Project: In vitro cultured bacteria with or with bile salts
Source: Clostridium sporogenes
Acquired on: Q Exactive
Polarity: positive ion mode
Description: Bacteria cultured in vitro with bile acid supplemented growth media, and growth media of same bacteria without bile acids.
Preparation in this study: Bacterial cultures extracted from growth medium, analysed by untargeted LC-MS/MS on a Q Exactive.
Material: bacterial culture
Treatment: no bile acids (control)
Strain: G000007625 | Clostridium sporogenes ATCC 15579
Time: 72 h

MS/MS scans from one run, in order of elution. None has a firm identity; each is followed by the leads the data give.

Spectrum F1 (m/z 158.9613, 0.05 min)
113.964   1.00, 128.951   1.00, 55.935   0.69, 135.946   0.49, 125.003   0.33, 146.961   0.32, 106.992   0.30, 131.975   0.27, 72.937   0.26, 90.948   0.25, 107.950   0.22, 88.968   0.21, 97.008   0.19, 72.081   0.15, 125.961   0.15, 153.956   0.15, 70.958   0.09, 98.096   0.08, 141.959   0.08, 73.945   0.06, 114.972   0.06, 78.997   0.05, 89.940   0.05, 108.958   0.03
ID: Reads as inorganic or metal-containing ion. (p = 0.80)

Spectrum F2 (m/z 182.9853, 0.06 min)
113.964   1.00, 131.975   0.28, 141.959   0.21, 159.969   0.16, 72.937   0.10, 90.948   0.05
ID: Reads as inorganic or metal-containing ion. (p = 0.80)

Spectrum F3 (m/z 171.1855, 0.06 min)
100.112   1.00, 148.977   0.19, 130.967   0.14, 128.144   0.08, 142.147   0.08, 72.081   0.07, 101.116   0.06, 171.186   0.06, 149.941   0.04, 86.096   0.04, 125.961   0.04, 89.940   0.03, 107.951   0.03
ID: Ion C10H23N2+, likely [M+H]+ of C10H22N2; structure open. A better scan would help confirm this. (p = 0.83).
Peak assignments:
  72.081 C4H10N+ loss of C6H13N
  100.112 C6H14N+ loss of C4H9N
  128.144 C8H18N+ loss of C2H5N
  171.186 C10H23N2+ (precursor)
Ranked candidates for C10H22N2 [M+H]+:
  N,N,N',N'-tetraethylethene-1,2-diamine, CCN(C=CN(CC)CC)CC (0.16)
  none of these (0.84)

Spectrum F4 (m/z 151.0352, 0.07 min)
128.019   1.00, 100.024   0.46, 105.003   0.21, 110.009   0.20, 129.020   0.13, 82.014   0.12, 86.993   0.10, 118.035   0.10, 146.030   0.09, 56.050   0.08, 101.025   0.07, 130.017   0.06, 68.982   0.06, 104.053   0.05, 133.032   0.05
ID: Probably not a sample metabolite as such: magnesium adduct ion, MgC5H7N2O2+. (p = 0.79)

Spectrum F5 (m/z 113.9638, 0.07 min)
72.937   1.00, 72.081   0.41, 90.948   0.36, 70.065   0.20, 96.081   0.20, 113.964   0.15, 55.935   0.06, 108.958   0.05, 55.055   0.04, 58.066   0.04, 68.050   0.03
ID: Probably not a sample metabolite as such: iron adduct ion, FeC2H4NO+. A better scan would help confirm this. (p = 0.95)

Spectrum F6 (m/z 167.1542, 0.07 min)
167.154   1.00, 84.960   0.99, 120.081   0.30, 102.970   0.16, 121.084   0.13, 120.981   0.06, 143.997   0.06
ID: Ion formula probably C10H19N2+. Possibly formed in the source. Some main peaks are unassigned, so the spectrum may be mixed.

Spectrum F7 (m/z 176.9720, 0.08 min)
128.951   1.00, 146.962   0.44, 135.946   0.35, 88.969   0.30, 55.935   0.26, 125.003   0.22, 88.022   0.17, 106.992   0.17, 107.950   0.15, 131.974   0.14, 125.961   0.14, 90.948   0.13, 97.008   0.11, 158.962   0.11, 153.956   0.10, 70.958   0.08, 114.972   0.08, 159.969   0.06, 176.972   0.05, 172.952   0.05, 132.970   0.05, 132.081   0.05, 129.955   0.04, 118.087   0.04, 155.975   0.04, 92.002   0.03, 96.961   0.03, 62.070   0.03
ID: Reads as inorganic or metal-containing ion. (p = 0.80)

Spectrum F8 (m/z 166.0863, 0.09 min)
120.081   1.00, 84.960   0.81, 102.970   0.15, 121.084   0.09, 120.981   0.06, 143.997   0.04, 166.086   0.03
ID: [M+H]+ of C9H11NO2; best candidate, uncertain: Phenylalanine, NC(Cc1ccccc1)C(=O)O. (p = 0.50).
Peak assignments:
  120.081 C8H10N+ loss of CH2O2
  166.086 C9H12NO2+ (precursor)
Ranked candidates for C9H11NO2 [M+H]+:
  Phenylalanine, NC(Cc1ccccc1)C(=O)O (0.50)
  none of these (0.50)

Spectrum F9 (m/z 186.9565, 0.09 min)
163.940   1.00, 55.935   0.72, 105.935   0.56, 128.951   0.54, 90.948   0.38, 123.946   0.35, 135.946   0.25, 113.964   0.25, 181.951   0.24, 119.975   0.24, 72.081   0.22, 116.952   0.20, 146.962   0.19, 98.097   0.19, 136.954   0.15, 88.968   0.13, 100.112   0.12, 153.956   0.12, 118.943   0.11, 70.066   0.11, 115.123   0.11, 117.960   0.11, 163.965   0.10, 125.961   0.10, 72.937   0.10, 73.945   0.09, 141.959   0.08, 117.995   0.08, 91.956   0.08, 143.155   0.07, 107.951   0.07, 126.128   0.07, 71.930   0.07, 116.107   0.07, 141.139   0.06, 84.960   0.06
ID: Reads as inorganic or metal-containing ion. (p = 0.80)

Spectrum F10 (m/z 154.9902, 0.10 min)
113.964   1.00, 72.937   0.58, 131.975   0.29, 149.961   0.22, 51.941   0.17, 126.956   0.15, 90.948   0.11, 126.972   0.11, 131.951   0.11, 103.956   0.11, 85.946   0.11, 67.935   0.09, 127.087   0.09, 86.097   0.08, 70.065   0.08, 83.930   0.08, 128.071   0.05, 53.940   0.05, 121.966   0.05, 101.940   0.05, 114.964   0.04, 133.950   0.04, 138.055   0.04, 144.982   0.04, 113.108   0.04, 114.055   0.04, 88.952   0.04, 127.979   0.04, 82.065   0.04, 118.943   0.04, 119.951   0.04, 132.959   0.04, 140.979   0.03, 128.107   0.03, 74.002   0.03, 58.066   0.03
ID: Reads as inorganic or metal-containing ion. (p = 0.80)

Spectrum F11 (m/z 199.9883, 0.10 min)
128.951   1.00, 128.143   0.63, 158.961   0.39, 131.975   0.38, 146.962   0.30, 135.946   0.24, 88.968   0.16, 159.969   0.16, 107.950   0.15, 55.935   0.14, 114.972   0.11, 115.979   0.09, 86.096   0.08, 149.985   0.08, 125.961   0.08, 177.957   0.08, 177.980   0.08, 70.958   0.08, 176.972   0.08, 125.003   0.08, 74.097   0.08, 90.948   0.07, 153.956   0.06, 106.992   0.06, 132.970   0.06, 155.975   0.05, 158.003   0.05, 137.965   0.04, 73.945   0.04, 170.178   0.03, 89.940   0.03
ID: Reads as inorganic or metal-containing ion. (p = 0.80)

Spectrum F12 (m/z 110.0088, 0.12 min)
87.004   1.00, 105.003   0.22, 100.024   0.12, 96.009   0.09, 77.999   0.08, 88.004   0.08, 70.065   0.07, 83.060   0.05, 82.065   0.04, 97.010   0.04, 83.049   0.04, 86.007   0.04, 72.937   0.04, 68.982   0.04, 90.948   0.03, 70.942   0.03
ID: Probably not a sample metabolite as such: magnesium adduct ion, MgC3H4NO2+. (p = 0.94)

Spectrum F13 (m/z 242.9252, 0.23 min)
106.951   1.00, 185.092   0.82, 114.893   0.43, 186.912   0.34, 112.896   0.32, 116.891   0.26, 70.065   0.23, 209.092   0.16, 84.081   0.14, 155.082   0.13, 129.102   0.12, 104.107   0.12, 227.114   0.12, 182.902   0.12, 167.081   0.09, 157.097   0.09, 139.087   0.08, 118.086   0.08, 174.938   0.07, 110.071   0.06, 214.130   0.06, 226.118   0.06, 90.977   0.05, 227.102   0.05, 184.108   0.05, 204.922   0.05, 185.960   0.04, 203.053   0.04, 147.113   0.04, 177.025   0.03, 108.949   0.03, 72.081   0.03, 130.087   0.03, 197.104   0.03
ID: Reads as inorganic or metal-containing ion. A better scan would help confirm this. (p = 0.78)

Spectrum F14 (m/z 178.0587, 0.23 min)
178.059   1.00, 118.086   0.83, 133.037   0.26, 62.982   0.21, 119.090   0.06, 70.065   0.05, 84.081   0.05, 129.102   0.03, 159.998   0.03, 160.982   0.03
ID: Ion formula C6H9N3NaO2+; adduct and structure open. Another ion of the same compound would help confirm this.

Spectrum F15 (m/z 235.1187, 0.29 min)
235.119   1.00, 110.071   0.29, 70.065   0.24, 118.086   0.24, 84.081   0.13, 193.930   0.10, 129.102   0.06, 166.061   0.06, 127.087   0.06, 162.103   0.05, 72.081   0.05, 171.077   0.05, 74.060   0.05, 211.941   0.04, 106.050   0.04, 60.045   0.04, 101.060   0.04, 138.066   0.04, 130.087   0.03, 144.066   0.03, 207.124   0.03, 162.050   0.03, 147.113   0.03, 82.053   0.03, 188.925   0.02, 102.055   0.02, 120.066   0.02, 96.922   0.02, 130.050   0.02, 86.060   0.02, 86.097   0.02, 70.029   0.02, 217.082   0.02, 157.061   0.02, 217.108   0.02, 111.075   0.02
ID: [M+H]+ of C11H14N4O2; best candidate, uncertain: Cyclo(his-pro), O=C1C(Cc2cnc[nH]2)N=C(O)C2CCCN12. (p = 0.69).
Peak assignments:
  60.045 C2H6NO+
  70.029 C3H4NO+
  70.065 C4H8N+
  72.081 C4H10N+
  74.060 C3H8NO+
  84.081 C5H10N+
  86.060 C4H8NO+
  86.097 C5H12N+
  101.060 C5H9O2+
  102.055 C4H8NO2+
  110.071 C5H8N3+
  118.086 C5H12NO2+
  127.087 C6H11N2O+
  130.087 C6H12NO2+
  138.066 C6H8N3O+ loss of C5H7NO
  162.103 C9H12N3+ loss of C2H3NO2
  166.061 C7H8N3O2+ loss of C4H7N
  207.124 C10H15N4O+ loss of CO
  217.108 C11H13N4O+ loss of H2O
  235.119 C11H15N4O2+ (precursor)
Ranked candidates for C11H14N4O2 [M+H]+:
  Cyclo(his-pro), O=C1C(Cc2cnc[nH]2)N=C(O)C2CCCN12 (0.69)
  none of these (0.31)
